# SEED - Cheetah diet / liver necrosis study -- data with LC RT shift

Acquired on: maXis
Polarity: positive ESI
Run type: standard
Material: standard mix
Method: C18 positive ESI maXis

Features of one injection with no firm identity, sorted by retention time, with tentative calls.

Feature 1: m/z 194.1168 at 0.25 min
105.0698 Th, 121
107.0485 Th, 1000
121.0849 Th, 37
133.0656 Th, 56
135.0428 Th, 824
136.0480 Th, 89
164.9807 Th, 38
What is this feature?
The ion is C11H16NO2+. This scan alone may not settle the call.
Assigned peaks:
- 105.0698 C8H9+ loss of C3H7NO2
- 107.0485 C7H7O+ loss of C4H9NO
- 133.0656 C9H9O+ loss of C2H7NO

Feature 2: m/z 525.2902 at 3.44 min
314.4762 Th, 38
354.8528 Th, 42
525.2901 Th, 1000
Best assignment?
Best ion formula, uncertain: C22H46NaO12+. This ion alone may not settle the call.

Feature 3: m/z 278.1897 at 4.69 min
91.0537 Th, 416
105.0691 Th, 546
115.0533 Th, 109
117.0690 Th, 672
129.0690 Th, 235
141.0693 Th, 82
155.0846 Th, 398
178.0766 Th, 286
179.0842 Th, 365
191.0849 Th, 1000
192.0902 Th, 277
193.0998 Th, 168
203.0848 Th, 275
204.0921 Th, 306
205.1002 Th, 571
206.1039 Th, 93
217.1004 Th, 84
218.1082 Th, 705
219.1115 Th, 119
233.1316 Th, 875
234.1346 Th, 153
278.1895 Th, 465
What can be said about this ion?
Best ion formula, uncertain: C20H24N+. This scan alone may not settle the call.
Assigned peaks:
- 91.0537 C7H7+
- 105.0691 C8H9+
- 115.0533 C9H7+
- 117.0690 C9H9+
- 129.0690 C10H9+
- 141.0693 C11H9+
- 155.0846 C12H11+
- 191.0849 C15H11+ loss of C5H13N
- 218.1082 C17H14+•
- 233.1316 C18H17+ loss of C2H7N
- 278.1895 C20H24N+ precursor

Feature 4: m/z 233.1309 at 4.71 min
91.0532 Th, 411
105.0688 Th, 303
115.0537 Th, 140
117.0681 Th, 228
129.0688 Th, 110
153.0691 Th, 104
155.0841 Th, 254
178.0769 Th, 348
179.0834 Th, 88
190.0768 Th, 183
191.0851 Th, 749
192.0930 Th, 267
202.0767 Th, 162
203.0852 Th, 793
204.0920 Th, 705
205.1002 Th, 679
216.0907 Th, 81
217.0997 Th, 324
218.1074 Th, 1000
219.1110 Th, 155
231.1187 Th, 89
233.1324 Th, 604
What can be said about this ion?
Mass differences fit C2H4 to 205.1002, C6H6 to 155.0841.

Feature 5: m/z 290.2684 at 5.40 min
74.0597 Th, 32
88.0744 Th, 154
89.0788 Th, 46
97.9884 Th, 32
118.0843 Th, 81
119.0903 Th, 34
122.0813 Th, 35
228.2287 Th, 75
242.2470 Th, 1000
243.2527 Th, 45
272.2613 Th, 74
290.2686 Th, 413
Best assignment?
Best ion formula, uncertain: C16H36NO3+. This spectrum alone may not be enough to confirm it.
Chance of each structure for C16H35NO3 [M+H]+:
- N,N-bis(2-hydroxyethyl)dodecan-1-amine oxide, CCCCCCCCCCCC[N+]([O-])(CCO)CCO (0.34)
- none of these (0.66)
Assigned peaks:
- 242.2470 C15H32NO+ loss of CH4O2
- 290.2686 C16H36NO3+ precursor

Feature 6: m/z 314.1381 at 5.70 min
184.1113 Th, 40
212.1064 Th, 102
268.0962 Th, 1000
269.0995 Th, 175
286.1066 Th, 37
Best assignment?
Likely Coumarin 314, CCOC(=O)c1cc2cc3c4c(c2oc1=O)CCCN4CCC3 (C18H19NO4, [M+H]+).
Chance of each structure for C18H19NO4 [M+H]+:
- Coumarin 314, CCOC(=O)c1cc2cc3c4c(c2oc1=O)CCCN4CCC3 (0.89)
- none of these (0.11)
Assigned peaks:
- 212.1064 C14H14NO+
- 268.0962 C16H14NO3+ loss of C2H6O

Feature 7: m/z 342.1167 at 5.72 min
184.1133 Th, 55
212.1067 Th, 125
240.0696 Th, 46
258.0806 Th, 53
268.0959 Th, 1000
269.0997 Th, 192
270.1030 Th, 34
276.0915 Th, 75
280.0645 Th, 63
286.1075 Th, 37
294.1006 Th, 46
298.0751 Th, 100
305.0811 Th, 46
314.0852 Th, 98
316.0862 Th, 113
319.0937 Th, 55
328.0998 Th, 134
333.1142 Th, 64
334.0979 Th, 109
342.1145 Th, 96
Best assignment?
Tentative formulas, best first: C19H20NO3S+ (score 0.10, explains 44%).

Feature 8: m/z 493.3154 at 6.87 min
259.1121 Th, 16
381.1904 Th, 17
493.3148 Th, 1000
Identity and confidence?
Best ion formula, uncertain: C26H46NaO7+. This scan alone may not settle the call.

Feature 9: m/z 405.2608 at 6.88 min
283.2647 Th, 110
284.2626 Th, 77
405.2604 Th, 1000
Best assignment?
Best ion formula, uncertain: C22H38NaO5+. This scan alone may not settle the call.

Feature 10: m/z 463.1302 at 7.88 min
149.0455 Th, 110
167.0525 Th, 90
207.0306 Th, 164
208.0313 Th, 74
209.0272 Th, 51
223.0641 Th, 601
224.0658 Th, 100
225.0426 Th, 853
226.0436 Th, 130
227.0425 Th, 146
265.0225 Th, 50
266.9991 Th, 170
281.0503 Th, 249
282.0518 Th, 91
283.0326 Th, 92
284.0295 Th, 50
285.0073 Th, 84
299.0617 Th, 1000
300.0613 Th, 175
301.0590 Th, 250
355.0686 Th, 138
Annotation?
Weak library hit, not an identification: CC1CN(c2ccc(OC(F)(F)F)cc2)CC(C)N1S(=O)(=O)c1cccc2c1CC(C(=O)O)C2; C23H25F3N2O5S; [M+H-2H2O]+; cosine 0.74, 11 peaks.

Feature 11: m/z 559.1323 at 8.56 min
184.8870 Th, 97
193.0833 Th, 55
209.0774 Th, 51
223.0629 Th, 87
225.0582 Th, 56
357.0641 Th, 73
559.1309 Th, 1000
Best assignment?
Ion C25H27N4O7S2+, likely [M+H]+ of C25H26N4O7S2; structure open. This scan alone may not settle the call.
Chance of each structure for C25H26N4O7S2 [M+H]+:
- COc1cccc(C=NNC(=O)C2CN(S(=O)(=O)c3ccccc3)CCN2S(=O)(=O)c2ccccc2)c1O (0.26)
- COc1cc(C=NNC(=O)C2CN(S(=O)(=O)c3ccccc3)CCN2S(=O)(=O)c2ccccc2)ccc1O (0.07)
- none of these (0.67)
Assigned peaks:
- 193.0833 C7H17N2S2+
- 223.0629 C8H15O5S+
- 225.0582 C11H13O3S+
- 559.1309 C25H27N4O7S2+ precursor

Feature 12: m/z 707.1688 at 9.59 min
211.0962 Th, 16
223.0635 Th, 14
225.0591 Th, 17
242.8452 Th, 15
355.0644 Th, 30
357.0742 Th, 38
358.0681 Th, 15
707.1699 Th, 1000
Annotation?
Reads as siloxane background ion. This scan alone may not settle the call.

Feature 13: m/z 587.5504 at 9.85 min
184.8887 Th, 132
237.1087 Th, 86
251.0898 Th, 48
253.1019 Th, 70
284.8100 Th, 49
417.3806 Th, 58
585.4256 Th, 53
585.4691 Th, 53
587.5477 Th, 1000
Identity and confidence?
Reads as inorganic or metal-containing ion. This scan alone may not settle the call.

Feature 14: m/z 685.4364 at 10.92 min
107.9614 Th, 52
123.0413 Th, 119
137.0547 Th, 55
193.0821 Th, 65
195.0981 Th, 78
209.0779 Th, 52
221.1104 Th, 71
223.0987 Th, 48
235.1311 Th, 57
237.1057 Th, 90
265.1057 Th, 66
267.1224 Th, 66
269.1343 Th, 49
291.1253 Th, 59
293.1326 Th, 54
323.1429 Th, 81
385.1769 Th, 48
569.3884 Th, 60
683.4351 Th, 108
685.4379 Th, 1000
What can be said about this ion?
Best ion formula, uncertain: C42H63NaO4P+. This ion alone may not settle the call.

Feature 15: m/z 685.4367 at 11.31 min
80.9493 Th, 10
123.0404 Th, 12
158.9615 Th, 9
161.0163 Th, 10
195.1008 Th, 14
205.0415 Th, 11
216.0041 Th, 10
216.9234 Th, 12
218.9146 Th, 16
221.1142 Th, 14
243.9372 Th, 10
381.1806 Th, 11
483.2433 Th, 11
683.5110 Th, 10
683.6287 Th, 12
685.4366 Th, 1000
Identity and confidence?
Best ion formula, uncertain: C42H63NaO4P+. This scan alone may not settle the call.

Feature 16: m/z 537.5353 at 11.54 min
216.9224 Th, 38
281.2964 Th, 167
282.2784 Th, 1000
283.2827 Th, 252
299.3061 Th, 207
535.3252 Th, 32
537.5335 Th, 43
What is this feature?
Ion C34H69N2O2+, likely [M+H]+ of C34H68N2O2; structure open. This scan alone may not settle the call.
Chance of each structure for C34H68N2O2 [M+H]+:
- N-[2-(hexadecanoylamino)ethyl]hexadecanamide, CCCCCCCCCCCCCCCC(=O)NCCNC(=O)CCCCCCCCCCCCCCC (0.32)
- 2-hexyl-N-[2-(2-hexyldecanoylamino)ethyl]decanamide, CCCCCCCCC(CCCCCC)C(=O)NCCNC(=O)C(CCCCCC)CCCCCCCC (0.05)
- none of these (0.63)
Assigned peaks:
- 281.2964 C18H37N2+
- 282.2784 C18H36NO+
- 299.3061 C18H39N2O+
- 537.5335 C34H69N2O2+ precursor

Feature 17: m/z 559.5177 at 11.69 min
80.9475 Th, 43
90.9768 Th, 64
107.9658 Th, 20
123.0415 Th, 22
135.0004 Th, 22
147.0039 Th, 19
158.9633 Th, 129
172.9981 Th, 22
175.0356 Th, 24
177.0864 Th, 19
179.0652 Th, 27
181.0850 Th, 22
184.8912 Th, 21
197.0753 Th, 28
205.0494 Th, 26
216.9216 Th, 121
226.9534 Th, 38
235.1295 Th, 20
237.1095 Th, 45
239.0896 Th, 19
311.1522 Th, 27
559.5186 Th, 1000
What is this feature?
Reads as inorganic or metal-containing ion. This scan alone may not settle the call.

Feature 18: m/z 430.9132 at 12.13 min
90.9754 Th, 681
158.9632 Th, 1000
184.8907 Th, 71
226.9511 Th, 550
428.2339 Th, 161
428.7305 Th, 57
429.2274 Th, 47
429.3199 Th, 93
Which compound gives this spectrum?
Likely salt cluster ion: C6H6O12Na7+.

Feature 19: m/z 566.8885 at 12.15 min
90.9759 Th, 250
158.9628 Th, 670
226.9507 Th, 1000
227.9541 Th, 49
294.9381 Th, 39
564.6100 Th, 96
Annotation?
Reads as inorganic or metal-containing ion.

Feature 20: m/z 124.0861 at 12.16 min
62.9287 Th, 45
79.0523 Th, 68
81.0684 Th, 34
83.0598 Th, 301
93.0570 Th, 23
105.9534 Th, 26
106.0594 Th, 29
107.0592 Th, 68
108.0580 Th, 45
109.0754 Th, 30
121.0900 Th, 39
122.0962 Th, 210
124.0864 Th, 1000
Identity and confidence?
Mass differences fit NH3 to 107.0592.

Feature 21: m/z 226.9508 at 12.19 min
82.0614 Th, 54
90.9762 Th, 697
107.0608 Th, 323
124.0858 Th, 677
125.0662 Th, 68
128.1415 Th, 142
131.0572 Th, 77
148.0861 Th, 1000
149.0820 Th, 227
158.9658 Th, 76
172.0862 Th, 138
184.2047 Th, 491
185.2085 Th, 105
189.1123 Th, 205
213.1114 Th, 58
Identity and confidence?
Reads as inorganic or metal-containing ion. This scan alone may not settle the call.

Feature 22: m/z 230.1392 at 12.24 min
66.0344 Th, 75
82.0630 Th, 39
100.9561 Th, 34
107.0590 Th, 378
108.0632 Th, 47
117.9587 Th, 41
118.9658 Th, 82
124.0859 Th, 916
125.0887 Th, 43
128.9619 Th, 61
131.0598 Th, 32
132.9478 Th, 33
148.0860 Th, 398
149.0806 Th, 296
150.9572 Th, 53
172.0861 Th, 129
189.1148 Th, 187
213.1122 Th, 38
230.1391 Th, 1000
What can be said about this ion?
Best ion formula, uncertain: C12H16N5+. This scan alone may not settle the call.
